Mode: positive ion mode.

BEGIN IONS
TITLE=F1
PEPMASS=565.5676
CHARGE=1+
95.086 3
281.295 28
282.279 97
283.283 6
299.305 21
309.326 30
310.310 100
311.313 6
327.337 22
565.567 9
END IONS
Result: [M+H]+ of C36H72N2O2; probably N-[2-(hexadecanoylamino)ethyl]octadecanamide, CCCCCCCCCCCCCCCCCC(=O)NCCNC(=O)CCCCCCCCCCCCCCC or a near isomer. Estimated probability 0.73. Observed at 443 s.
Possible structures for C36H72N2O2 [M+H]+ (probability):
N-[2-(hexadecanoylamino)ethyl]octadecanamide, CCCCCCCCCCCCCCCCCC(=O)NCCNC(=O)CCCCCCCCCCCCCCC: 0.73
none of these: 0.27
Fragment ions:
565.567 precursor
327.337 C20H43N2O+
310.310 C20H40NO+
309.326 C20H41N2+
299.305 C18H39N2O+
282.279 C18H36NO+
281.295 C18H37N2+

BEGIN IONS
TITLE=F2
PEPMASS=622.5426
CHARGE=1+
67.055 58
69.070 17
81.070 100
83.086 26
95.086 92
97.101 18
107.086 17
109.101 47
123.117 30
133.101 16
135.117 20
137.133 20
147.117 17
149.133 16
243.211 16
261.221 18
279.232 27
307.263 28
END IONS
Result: Ion formula probably C38H72NO5+. Observed at 442 s.
Fragment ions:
307.263 C20H35O2+
279.232 C18H31O2+
261.221 C18H29O+
243.211 C18H27+
149.133 C11H17+
137.133 C10H17+
123.117 C9H15+
109.101 C8H13+
107.086 C8H11+
97.101 C7H13+
95.086 C7H11+
83.086 C6H11+
81.070 C6H9+
69.070 C5H9+
67.055 C5H7+

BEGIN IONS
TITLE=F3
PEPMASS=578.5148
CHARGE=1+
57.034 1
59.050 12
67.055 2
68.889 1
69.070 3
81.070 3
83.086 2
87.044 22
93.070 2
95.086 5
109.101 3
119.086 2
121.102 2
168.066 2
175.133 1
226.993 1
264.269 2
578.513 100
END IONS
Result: A weak lead: Cer 34:0;O3, C34H69NO4, [M+Na]+. This ion alone may not settle the call. Estimated probability 0.56. Observed at 439 s.
Fragment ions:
578.513 precursor
264.269 C18H34N+
175.133 C9H19O3+
119.086 C9H11+
109.101 C8H13+
95.086 C7H11+
93.070 C7H9+
87.044 C4H7O2+
83.086 C6H11+
81.070 C6H9+
69.070 C5H9+
67.055 C5H7+
59.050 C3H7O+
57.034 C3H5O+

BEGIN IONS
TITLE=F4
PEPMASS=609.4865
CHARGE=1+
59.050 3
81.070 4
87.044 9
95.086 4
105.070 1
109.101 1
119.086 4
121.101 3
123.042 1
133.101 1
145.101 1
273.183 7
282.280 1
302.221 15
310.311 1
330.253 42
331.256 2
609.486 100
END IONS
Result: A weak lead: FA 36:5;O2 ethyl ester, C38H66O4, [M+Na]+. This ion alone may not settle the call. Estimated probability 0.57. Observed at 440 s.
Fragment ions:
609.486 precursor
273.183 C16H26NaO2+
119.086 C9H11+
95.086 C7H11+
87.044 C4H7O2+
81.070 C6H9+
59.050 C3H7O+

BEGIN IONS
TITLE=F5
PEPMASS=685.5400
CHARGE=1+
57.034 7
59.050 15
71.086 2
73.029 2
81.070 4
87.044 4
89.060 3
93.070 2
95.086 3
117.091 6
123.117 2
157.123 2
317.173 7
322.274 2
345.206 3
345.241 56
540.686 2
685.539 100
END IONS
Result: Fragments with one fitting formula: 95.086 C7H11+, 89.060 C4H9O2+, 87.044 C4H7O2+, 81.070 C6H9+, 59.050 C3H7O+, 57.034 C3H5O+. Observed at 443 s.

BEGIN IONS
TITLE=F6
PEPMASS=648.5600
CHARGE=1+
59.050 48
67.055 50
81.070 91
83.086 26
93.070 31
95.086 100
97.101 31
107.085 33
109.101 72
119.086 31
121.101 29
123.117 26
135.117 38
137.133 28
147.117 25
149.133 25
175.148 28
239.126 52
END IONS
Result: Ion formula probably C40H74NO5+. Estimated probability 0.74. Observed at 442 s.
Fragment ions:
175.148 C13H19+
149.133 C11H17+
137.133 C10H17+
123.117 C9H15+
119.086 C9H11+
109.101 C8H13+
107.085 C8H11+
97.101 C7H13+
95.086 C7H11+
93.070 C7H9+
83.086 C6H11+
81.070 C6H9+
67.055 C5H7+
59.050 C3H7O+

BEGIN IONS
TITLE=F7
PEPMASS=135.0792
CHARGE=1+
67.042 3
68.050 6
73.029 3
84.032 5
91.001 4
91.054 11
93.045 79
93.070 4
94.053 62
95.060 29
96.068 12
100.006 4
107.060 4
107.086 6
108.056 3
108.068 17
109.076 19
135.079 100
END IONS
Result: Losses from the precursor: HCN to 108.068. Fragments with one fitting formula: 107.086 C8H11+, 107.060 C6H7N2+, 95.060 C5H7N2+, 93.045 C5H5N2+, 91.054 C7H7+, 68.050 C4H6N+. Observed at 438 s.

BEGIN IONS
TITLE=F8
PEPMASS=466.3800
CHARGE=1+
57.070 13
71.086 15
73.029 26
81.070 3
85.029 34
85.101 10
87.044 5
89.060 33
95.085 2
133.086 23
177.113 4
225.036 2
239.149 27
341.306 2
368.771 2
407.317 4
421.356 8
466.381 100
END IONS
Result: Fragments with one fitting formula: 95.085 C7H11+, 89.060 C4H9O2+, 87.044 C4H7O2+, 85.101 C6H13+, 85.029 C4H5O2+, 81.070 C6H9+, 73.029 C3H5O2+, 71.086 C5H11+, 57.070 C4H9+. Observed at 439 s.

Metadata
Acquired on: Q Exactive
Method: C18 positive ESI, Q Exactive
Run type: blank
Dataset: Amerindians UrbanizationGradient
